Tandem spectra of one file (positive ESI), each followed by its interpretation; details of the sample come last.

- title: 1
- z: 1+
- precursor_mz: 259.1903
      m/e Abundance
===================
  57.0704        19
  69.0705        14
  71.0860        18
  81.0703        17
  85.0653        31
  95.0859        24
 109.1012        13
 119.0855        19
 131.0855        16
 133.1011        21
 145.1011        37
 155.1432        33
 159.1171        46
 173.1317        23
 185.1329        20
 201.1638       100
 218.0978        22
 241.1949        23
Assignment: Best ion formula, uncertain: C14H27O4+. tR 652 s.
Peak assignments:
  57.0704 C4H9+
  69.0705 C5H9+ (loss of C9H18O4)
  71.0860 C5H11+ (loss of C9H16O4)
  81.0703 C6H9+ (loss of C8H18O4)
  85.0653 C5H9O+ (loss of C9H18O3)
  95.0859 C7H11+ (loss of C7H16O4)
  109.1012 C8H13+ (loss of C6H14O4)
  119.0855 C9H11+ (loss of C5H16O4)
  131.0855 C10H11+ (loss of C4H16O4)
  133.1011 C10H13+ (loss of C4H14O4)
  145.1011 C11H13+ (loss of C3H14O4)
  155.1432 C10H19O+ (loss of C4H8O3)
  159.1171 C12H15+ (loss of C2H12O4)

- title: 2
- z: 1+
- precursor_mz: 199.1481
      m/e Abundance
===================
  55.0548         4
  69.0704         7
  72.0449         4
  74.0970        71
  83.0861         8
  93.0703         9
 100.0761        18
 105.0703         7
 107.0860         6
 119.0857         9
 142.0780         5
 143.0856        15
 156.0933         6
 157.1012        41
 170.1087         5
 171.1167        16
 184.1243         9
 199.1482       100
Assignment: Ion formula C15H19+; adduct and structure open. tR 655 s.
Peak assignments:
  55.0548 C4H7+ (loss of C11H12)
  69.0704 C5H9+ (loss of C10H10)
  83.0861 C6H11+ (loss of C9H8)
  93.0703 C7H9+ (loss of C8H10)
  105.0703 C8H9+ (loss of C7H10)
  107.0860 C8H11+ (loss of C7H8)
  119.0857 C9H11+ (loss of C6H8)
  143.0856 C11H11+ (loss of C4H8)
  157.1012 C12H13+ (loss of C3H6)
  171.1167 C13H15+ (loss of C2H4)
  184.1243 C14H16+•
  199.1482 precursor

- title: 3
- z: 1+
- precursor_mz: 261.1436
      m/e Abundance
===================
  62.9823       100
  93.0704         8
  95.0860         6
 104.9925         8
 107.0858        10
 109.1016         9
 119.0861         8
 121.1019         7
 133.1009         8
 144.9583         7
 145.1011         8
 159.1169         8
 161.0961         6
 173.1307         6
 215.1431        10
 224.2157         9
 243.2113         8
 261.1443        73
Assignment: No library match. No confident formula. Small ions: 159.1169 C12H15+, 145.1011 C11H13+, 121.1019 C9H13+, 119.0861 C9H11+, 109.1016 C8H13+, 107.0858 C8H11+, 95.0860 C7H11+, 93.0704 C7H9+. tR 657 s.

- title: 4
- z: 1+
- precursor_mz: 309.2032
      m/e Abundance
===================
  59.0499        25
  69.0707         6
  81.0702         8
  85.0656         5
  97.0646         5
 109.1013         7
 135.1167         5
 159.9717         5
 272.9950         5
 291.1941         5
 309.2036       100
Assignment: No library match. No confident formula. Neutral losses: H2O to 291.1941. Small ions: 109.1013 C8H13+, 97.0646 C6H9O+, 81.0702 C6H9+. tR 660 s.

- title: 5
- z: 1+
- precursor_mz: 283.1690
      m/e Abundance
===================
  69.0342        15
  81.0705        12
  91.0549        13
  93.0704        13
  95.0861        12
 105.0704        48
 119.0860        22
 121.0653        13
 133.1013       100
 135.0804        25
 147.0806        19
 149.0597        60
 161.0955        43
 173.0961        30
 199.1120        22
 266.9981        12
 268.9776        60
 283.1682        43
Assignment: Best ion formula, uncertain: C19H23O2+. tR 662 s.
Peak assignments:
  69.0342 C4H5O+
  81.0705 C6H9+
  91.0549 C7H7+ (loss of C12H16O2)
  93.0704 C7H9+ (loss of C12H14O2)
  95.0861 C7H11+ (loss of C12H12O2)
  105.0704 C8H9+ (loss of C11H14O2)
  119.0860 C9H11+ (loss of C10H12O2)
  121.0653 C8H9O+ (loss of C11H14O)
  133.1013 C10H13+ (loss of C9H10O2)
  135.0804 C9H11O+ (loss of C10H12O)
  147.0806 C10H11O+ (loss of C9H12O)
  149.0597 C9H9O2+ (loss of C10H14)
  173.0961 C12H13O+ (loss of C7H10O)
  199.1120 C14H15O+ (loss of C5H8O)
  283.1682 precursor

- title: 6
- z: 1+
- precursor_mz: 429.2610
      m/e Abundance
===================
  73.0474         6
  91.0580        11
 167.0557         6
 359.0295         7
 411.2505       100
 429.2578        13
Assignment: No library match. Candidate ion formulas, none certain: C19H42O8P+ (score 0.72, explains 48%). If right, neutral C19H41O8P, [M+H]+. Neutral losses: H2O to 411.2505. tR 663 s.

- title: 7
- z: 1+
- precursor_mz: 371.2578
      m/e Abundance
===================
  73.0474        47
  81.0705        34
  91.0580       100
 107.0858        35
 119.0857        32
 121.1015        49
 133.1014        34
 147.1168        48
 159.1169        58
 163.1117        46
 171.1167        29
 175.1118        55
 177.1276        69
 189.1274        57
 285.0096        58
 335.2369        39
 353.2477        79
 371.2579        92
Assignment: Ion formula C24H35O3+; adduct and structure open. tR 663 s.
Peak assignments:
  81.0705 C6H9+
  107.0858 C8H11+
  119.0857 C9H11+
  121.1015 C9H13+
  133.1014 C10H13+
  147.1168 C11H15+
  159.1169 C12H15+
  163.1117 C11H15O+
  171.1167 C13H15+
  175.1118 C12H15O+ (loss of C12H20O2)
  177.1276 C12H17O+ (loss of C12H18O2)
  189.1274 C13H17O+ (loss of C11H18O2)
  335.2369 C24H31O+ (loss of 2 H2O)
  353.2477 C24H33O2+ (loss of H2O)
  371.2579 precursor

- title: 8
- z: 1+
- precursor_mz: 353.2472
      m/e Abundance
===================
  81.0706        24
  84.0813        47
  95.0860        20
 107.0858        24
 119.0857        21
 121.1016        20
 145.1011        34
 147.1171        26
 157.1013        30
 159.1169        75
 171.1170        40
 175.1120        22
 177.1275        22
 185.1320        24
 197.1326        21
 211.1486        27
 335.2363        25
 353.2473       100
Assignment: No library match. No confident formula. Small ions: 171.1170 C13H15+, 159.1169 C12H15+, 157.1013 C12H13+, 147.1171 C11H15+, 145.1011 C11H13+, 121.1016 C9H13+, 119.0857 C9H11+, 107.0858 C8H11+, 95.0860 C7H11+, 84.0813 C5H10N+. tR 665 s.

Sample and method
Organism or sample type: Synechococcus elongatus PCC 7942
Acquired on: Q Exactive HF
Sample: material: culture supernatant; setting: shaking flask culture; extract: solid phase extraction
Project: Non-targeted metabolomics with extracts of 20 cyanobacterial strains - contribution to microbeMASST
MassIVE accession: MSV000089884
